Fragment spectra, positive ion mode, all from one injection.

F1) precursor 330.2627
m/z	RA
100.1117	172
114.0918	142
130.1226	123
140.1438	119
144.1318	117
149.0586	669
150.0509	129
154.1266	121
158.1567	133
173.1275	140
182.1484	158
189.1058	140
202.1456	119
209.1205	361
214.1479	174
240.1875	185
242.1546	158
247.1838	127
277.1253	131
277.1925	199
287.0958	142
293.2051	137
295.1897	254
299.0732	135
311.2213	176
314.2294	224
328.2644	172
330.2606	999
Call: Best ion formula, uncertain: C18H36NO4+. Much of the strong signal is not assigned to this ion. tR 3.8 min.

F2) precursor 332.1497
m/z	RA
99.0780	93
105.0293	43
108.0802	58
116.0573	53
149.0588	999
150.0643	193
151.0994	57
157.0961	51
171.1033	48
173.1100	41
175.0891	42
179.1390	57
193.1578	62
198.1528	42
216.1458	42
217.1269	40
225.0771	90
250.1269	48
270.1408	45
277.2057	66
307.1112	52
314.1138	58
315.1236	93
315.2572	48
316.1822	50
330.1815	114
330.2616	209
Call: Best ion formula, uncertain: C18H22NO5+. Confidence 0.53. tR 3.6 min.

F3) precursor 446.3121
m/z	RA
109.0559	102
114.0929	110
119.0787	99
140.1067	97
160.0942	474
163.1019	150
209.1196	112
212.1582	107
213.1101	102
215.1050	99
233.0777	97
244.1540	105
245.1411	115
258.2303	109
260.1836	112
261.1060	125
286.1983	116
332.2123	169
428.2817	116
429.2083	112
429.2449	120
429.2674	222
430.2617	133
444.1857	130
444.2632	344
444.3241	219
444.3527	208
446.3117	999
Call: Fragments with one fitting formula: 114.0929 C6H12NO+. tR 3.8 min.

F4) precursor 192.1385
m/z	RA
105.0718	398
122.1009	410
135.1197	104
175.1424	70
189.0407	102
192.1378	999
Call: Best ion formula, uncertain: C12H18NO+. tR 3.9 min.

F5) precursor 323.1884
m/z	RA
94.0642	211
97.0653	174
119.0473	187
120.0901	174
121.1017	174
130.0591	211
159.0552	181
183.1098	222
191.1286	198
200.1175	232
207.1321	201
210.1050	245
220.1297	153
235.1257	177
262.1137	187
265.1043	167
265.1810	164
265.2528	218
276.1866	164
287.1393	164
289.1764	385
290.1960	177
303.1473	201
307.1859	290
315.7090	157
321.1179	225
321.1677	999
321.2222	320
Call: Fragments with one fitting formula: 121.1017 C9H13+. tR 3.7 min.

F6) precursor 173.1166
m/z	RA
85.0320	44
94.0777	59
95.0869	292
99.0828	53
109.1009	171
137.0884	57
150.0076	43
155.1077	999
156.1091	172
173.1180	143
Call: Mass differences fit H2O to 155.1077, CH2O2 + H2O to 109.1009. C9H17O3+; most likely C9H16O3 as [M+H]+. No structure assigned. This scan alone may not settle the call. Confidence 0.93. tR 3.7 min.
Possible structures for C9H16O3 [M+H]+ (probability): Hexacyclonate, O=C(O)CC1(CO)CCCCC1, p=22%; 6-(2-hydroxybutyl)oxan-2-one, CCC(O)CC1CCCC(=O)O1, p=8%; FA 9:1+1O, O=CCCCCCCCC(=O)O, p=7%; 8-oxo-nonanoic acid, CC(=O)CCCCCCC(=O)O, p=6%; other, p=57%

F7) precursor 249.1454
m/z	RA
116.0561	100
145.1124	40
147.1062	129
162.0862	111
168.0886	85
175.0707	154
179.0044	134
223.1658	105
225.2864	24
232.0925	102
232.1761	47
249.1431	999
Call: Best ion formula, uncertain: C13H22NaO3+. Another ion of the same compound would help confirm this. tR 3.5 min.

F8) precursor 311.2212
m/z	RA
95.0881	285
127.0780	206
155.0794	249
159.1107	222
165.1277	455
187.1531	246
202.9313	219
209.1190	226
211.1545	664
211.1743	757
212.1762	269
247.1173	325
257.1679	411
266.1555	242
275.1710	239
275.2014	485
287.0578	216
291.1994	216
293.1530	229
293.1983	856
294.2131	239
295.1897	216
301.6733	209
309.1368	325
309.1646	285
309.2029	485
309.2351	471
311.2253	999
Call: Mass differences fit 2 H2O to 275.2014. Best ion formula, uncertain: C18H31O4+. This scan alone may not settle the call. Much of the strong signal is not assigned to this ion. tR 3.8 min.

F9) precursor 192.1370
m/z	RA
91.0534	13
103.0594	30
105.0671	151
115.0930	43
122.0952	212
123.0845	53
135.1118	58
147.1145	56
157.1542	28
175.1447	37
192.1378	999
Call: Mass differences fit CH3NO to 147.1145. The ion is C12H18NO+. This scan alone may not settle the call. tR 3.8 min.

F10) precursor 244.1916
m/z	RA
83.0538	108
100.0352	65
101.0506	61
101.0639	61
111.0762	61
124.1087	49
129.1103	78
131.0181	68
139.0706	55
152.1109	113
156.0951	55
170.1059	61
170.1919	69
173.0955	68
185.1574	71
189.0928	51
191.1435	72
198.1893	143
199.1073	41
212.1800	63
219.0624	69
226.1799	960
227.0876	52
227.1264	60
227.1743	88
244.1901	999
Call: Mass differences fit H2O to 226.1799. Best ion formula, uncertain: C13H26NO3+. Confidence 0.68. tR 3.8 min.

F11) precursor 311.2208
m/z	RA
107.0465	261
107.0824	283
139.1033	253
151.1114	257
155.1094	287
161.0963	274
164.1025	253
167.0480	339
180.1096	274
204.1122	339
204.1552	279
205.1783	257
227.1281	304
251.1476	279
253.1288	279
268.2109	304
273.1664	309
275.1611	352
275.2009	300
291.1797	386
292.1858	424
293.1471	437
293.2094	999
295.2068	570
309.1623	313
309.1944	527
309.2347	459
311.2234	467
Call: Mass differences fit H2O to 293.2094, 2 H2O to 275.2009. Best ion formula, uncertain: C18H31O4+. Much of the strong signal is not assigned to this ion. tR 3.9 min.

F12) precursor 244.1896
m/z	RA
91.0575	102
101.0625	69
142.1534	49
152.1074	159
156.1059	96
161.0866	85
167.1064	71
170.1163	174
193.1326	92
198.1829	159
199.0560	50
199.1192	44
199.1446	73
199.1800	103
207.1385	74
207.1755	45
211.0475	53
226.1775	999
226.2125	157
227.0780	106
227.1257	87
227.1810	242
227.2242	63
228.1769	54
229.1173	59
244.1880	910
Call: Mass differences fit CH2O2 to 198.1829. Best ion formula, uncertain: C13H26NO3+. Confidence 0.60. tR 3.7 min.

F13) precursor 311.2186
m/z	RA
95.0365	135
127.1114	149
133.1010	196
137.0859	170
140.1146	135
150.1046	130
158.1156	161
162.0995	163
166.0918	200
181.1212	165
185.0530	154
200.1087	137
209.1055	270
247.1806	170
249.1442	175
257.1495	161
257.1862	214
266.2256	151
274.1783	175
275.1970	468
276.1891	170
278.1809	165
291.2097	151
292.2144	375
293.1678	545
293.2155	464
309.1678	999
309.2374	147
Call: Mass differences fit 2 H2O to 275.1970, 3 H2O to 257.1862. Best ion formula, uncertain: C18H31O4+. This scan alone may not settle the call. Much of the strong signal is not assigned to this ion. tR 3.6 min.

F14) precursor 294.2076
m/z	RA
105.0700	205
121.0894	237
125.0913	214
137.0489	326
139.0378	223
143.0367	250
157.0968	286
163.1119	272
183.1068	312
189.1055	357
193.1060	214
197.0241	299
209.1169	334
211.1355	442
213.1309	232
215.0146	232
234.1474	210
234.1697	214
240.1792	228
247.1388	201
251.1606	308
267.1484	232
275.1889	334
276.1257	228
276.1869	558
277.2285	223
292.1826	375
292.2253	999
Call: Mass differences fit 3 H2O to 240.1792. Best ion formula, uncertain: C17H28NO3+. This scan alone may not settle the call. tR 3.6 min.

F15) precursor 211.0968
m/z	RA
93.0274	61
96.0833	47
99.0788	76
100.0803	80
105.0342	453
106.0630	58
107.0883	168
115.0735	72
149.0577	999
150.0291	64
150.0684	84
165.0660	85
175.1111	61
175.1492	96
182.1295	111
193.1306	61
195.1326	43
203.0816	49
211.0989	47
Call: Best ion formula, uncertain: C11H15O4+. Much of the strong signal is not assigned to this ion. tR 3.9 min.

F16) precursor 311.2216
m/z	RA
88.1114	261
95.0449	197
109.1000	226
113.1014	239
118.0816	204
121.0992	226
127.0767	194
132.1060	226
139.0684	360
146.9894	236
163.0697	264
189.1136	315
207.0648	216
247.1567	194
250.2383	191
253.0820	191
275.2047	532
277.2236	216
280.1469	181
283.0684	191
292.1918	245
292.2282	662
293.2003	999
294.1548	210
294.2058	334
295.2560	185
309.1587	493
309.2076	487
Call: Best ion formula, uncertain: C18H31O4+. This scan alone may not settle the call. tR 3.6 min.

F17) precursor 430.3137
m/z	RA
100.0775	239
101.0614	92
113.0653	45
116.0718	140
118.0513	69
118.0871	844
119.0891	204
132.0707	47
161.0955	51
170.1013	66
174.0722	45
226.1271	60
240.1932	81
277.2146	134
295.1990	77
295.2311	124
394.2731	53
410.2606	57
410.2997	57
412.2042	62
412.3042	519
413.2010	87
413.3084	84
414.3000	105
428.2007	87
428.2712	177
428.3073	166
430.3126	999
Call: Mass differences fit H2O to 412.3042. Fragments with one fitting formula: 118.0871 C5H12NO2+, 116.0718 C5H10NO2+, 101.0614 C5H9O2+, 100.0775 C5H10NO+. tR 3.9 min.

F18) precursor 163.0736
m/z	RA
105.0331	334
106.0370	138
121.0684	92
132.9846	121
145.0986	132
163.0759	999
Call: Best ion formula, uncertain: C10H11O2+. tR 3.7 min.

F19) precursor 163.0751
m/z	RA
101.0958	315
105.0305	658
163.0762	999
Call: Best ion formula, uncertain: C10H11O2+. This scan alone may not settle the call. tR 3.9 min.

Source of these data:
Source given for the study: environmental samples
Mass spectrometer: maXis
Material: soil swab near human cadaver
Treatment: cadaver decomposition
Method: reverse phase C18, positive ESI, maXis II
Setting: semi-arid steppe facility
Title: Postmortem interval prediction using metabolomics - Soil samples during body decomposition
